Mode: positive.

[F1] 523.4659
W (0-4%): [239.2343 151.1469 221.2247]
M (4-15%): [111.1157 [C8H15+] 523.4632 [C33H63O4+ (precursor)] 137.1308 [C10H17+] 211.2034 [C14H27O+]]
S (15-50%): [123.1156 [C9H15+] 97.1003 [C7H13+]]
VS (50-100%): [95.0846 [C7H11+] 109.1001 [C8H13+]]
Result: Best ion formula, uncertain: C33H63O4+. Retention time: 71.5 min.

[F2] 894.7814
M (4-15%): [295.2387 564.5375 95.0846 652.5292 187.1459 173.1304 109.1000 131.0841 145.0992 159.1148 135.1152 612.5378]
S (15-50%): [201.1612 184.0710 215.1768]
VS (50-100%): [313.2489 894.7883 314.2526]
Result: Fragments with one fitting formula: 173.1304 C13H17+, 159.1148 C12H15+, 145.0992 C11H13+, 135.1152 C10H15+, 131.0841 C10H11+, 109.1000 C8H13+, 95.0846 C7H11+. No formula scored well. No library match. Retention time: 71.6 min.

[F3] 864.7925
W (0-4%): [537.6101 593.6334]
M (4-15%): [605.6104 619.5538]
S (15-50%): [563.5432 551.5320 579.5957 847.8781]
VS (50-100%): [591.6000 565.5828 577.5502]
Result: Ion formula C54H106NO6+; adduct and structure open. A better scan would help confirm this. Retention time: 71.6 min.

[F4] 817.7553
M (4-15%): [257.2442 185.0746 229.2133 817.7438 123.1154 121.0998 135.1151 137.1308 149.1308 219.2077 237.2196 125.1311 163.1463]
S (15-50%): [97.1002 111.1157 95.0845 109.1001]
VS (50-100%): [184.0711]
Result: Fragments with one fitting formula: 149.1308 C11H17+, 137.1308 C10H17+, 135.1151 C10H15+, 125.1311 C9H17+, 123.1154 C9H15+, 121.0998 C9H13+, 111.1157 C8H15+, 109.1001 C8H13+, 97.1002 C7H13+, 95.0845 C7H11+. No formula scored well. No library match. Retention time: 71.6 min.

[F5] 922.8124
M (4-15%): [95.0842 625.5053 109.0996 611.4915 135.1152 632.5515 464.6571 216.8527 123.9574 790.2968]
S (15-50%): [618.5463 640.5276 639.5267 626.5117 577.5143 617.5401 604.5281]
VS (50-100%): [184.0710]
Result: Fragments with one fitting formula: 135.1152 C10H15+, 109.0996 C8H13+, 95.0842 C7H11+. No formula scored well. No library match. Retention time: 71.6 min.

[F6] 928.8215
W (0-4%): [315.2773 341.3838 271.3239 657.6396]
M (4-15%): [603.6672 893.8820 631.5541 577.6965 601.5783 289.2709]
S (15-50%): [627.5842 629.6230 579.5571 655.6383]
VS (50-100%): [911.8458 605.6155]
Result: Ion formula C59H110NO6+; adduct and structure open. A better scan would help confirm this. Retention time: 71.6 min.

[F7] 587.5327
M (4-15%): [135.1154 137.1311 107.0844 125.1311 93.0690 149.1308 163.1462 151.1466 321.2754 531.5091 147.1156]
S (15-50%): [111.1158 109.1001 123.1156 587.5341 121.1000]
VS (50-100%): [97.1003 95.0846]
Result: Fragments with one fitting formula: 163.1462 C12H19+, 151.1466 C11H19+, 149.1308 C11H17+, 137.1311 C10H17+, 135.1154 C10H15+, 125.1311 C9H17+, 123.1156 C9H15+, 121.1000 C9H13+, 111.1158 C8H15+, 109.1001 C8H13+, 107.0844 C8H11+, 97.1003 C7H13+, 95.0846 C7H11+, 93.0690 C7H9+. Formula candidates: C39H71O3+ (score 0.40, explains 95%). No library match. Retention time: 71.7 min.

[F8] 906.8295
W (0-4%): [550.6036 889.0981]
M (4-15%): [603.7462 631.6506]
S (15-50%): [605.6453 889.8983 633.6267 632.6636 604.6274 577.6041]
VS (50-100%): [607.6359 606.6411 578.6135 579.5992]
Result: Best ion formula, uncertain: C57H110NO6+. The selected precursor is its M+2 isotope peak. Retention time: 71.7 min.

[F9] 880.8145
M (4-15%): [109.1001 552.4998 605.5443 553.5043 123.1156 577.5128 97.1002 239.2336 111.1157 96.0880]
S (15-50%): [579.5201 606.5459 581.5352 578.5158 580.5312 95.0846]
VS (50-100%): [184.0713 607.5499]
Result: Fragments with one fitting formula: 123.1156 C9H15+, 111.1157 C8H15+, 109.1001 C8H13+, 97.1002 C7H13+, 95.0846 C7H11+. No formula scored well. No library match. Retention time: 71.7 min.

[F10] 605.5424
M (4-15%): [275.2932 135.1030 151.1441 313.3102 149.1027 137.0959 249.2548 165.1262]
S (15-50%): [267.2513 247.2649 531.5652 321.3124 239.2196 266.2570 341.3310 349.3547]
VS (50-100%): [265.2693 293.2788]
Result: Ion formula C39H73O4+; adduct and structure open. A better scan would help confirm this. Much of the strong signal is not assigned to this ion. Retention time: 71.8 min.

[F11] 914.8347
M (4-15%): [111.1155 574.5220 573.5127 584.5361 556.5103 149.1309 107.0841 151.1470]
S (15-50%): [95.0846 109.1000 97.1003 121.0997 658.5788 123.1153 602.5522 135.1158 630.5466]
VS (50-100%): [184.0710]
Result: Fragments with one fitting formula: 149.1309 C11H17+, 135.1158 C10H15+, 123.1153 C9H15+, 121.0997 C9H13+, 111.1155 C8H15+, 109.1000 C8H13+, 107.0841 C8H11+, 97.1003 C7H13+, 95.0846 C7H11+. No formula scored well. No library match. Retention time: 72.0 min.

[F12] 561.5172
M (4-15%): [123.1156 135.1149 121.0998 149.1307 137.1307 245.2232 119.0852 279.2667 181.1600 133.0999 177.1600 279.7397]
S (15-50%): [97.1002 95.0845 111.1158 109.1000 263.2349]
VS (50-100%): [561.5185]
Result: Fragments with one fitting formula: 149.1307 C11H17+, 137.1307 C10H17+, 133.0999 C10H13+, 123.1156 C9H15+, 121.0998 C9H13+, 111.1158 C8H15+, 109.1000 C8H13+, 97.1002 C7H13+, 95.0845 C7H11+. Formula candidates: C37H69O3+ (score 0.29, explains 71%). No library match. Retention time: 72.0 min.

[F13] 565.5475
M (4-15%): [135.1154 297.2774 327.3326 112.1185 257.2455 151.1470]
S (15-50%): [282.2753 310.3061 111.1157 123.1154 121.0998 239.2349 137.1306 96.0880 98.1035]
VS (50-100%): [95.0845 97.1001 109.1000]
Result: Fragments with one fitting formula: 137.1306 C10H17+, 135.1154 C10H15+, 123.1154 C9H15+, 121.0998 C9H13+, 111.1157 C8H15+, 109.1000 C8H13+, 97.1001 C7H13+, 95.0845 C7H11+. No formula scored well. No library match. Retention time: 72.0 min.

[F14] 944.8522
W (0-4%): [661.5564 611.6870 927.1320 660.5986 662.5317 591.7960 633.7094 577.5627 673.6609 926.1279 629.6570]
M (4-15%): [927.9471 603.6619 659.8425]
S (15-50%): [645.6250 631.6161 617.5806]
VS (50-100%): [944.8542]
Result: Best ion formula, uncertain: C60H114NO6+. A better scan would help confirm this. Retention time: 72.1 min.

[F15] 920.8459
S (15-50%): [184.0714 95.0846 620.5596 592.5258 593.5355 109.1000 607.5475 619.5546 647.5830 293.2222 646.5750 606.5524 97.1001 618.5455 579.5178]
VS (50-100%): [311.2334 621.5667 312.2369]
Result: Fragments with one fitting formula: 109.1000 C8H13+, 97.1001 C7H13+, 95.0846 C7H11+. No formula scored well. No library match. Retention time: 72.1 min.

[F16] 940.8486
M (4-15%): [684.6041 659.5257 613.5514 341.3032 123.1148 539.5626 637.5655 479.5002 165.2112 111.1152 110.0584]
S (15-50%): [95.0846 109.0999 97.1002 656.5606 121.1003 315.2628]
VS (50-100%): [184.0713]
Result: Fragments with one fitting formula: 121.1003 C9H13+, 111.1152 C8H15+, 109.0999 C8H13+, 97.1002 C7H13+, 95.0846 C7H11+. No formula scored well. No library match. Retention time: 72.1 min.

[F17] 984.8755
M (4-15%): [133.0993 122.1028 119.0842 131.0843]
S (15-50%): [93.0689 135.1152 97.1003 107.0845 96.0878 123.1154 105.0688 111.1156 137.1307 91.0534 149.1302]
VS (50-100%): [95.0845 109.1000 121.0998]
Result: Fragments with one fitting formula: 137.1307 C10H17+, 135.1152 C10H15+, 133.0993 C10H13+, 131.0843 C10H11+, 123.1154 C9H15+, 121.0998 C9H13+, 119.0842 C9H11+, 111.1156 C8H15+, 109.1000 C8H13+, 107.0845 C8H11+, 105.0688 C8H9+, 97.1003 C7H13+, 95.0845 C7H11+, 93.0689 C7H9+, 91.0534 C7H7+. Often a marker: 91.0534 (benzyl or tropylium); isomers are possible. No formula scored well. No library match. Retention time: 72.1 min.

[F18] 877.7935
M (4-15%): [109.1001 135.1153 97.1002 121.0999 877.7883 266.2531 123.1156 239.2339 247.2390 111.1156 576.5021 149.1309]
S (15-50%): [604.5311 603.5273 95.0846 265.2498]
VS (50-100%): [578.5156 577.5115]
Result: Fragments with one fitting formula: 135.1153 C10H15+, 123.1156 C9H15+, 121.0999 C9H13+, 111.1156 C8H15+, 109.1001 C8H13+, 97.1002 C7H13+, 95.0846 C7H11+. No formula scored well. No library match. Retention time: 72.1 min.

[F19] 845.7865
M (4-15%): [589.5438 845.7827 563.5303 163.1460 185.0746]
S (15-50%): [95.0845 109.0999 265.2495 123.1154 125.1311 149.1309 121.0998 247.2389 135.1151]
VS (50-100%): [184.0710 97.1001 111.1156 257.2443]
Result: Fragments with one fitting formula: 163.1460 C12H19+, 149.1309 C11H17+, 135.1151 C10H15+, 125.1311 C9H17+, 123.1154 C9H15+, 121.0998 C9H13+, 111.1156 C8H15+, 109.0999 C8H13+, 97.1001 C7H13+, 95.0845 C7H11+. No formula scored well. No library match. Retention time: 72.2 min.

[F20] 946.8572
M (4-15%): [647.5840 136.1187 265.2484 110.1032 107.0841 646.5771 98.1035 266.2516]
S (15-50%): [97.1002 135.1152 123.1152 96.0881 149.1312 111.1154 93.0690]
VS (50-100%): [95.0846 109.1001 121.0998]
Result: Fragments with one fitting formula: 149.1312 C11H17+, 135.1152 C10H15+, 123.1152 C9H15+, 121.0998 C9H13+, 111.1154 C8H15+, 109.1001 C8H13+, 107.0841 C8H11+, 97.1002 C7H13+, 95.0846 C7H11+, 93.0690 C7H9+. No formula scored well. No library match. Retention time: 72.2 min.

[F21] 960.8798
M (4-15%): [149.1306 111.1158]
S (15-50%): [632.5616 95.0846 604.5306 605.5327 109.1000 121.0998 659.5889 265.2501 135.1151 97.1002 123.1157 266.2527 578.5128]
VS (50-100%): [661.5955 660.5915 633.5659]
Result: Best ion formula, uncertain: C61H116NO6+. The selected precursor is its M+2 isotope peak. Retention time: 72.3 min.

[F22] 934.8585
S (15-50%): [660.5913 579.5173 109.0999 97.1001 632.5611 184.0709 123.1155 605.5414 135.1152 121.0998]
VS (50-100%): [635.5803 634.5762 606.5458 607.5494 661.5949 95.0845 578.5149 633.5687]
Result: Best ion formula, uncertain: C59H114NO6+. The selected precursor is its M+2 isotope peak. Retention time: 72.4 min.

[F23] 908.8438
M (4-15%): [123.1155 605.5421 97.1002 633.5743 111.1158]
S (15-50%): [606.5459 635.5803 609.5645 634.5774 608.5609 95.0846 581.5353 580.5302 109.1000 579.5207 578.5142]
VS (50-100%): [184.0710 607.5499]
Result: Fragments with one fitting formula: 123.1155 C9H15+, 111.1158 C8H15+, 109.1000 C8H13+, 97.1002 C7H13+, 95.0846 C7H11+. No formula scored well. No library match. Retention time: 72.4 min.

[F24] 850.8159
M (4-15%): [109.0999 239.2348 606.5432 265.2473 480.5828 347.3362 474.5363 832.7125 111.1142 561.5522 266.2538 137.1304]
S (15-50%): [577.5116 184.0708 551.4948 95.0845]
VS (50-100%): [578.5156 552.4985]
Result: Fragments with one fitting formula: 109.0999 C8H13+, 95.0845 C7H11+. No formula scored well. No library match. Retention time: 72.5 min.

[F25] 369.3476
M (4-15%): [109.0999 [C8H13+] 95.0845 [C7H11+] 175.1459 [C13H19+] 149.1306 [C11H17+] 259.2387 [C19H31+] 215.1766 [C16H23+] 243.2076 [C18H27+] 189.1613 [C14H21+] 123.1155 [C9H15+] 203.1768 [C15H23+] 287.2698 [C21H35+ loss of C6H10] 257.2233 [C19H29+] 233.2235 [C17H29+] 121.0998 [C9H13+]]
S (15-50%): [147.1150 [C11H15+] 161.1305 [C12H17+] 135.1152 [C10H15+]]
VS (50-100%): [369.3471 [C27H45+ (precursor)]]
Result: [M+H-H2O]+ of C27H46O; a weak lead is Cholesterol, CC(C)CCCC(C)C1CCC2C3CC=C4CC(O)CCC4(C)C3CCC12C or something close to it. Likely class: Steroids and steroid derivatives. Retention time: 72.5 min.
Structure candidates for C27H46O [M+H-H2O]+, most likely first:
- Cholesterol, CC(C)CCCC(C)C1CCC2C3CC=C4CC(O)CCC4(C)C3CCC12C: 0.31
- other: 0.69

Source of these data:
Organism: Homo sapiens
MS platform: LTQ Orbitrap Velos
Study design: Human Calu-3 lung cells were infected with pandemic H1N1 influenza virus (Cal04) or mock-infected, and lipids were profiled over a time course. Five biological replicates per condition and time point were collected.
Method: lipidomics LC-MS/MS, positive mode, C18 column, LTQ Orbitrap Velos
Time: 12 h
Material: cultured lung cells, lipid extract
Treatment: pandemic H1N1 influenza virus (Cal04)
Strain: Calu-3
Extract: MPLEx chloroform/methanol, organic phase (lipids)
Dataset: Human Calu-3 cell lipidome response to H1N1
Tags: omics, lipidomics, H7N9
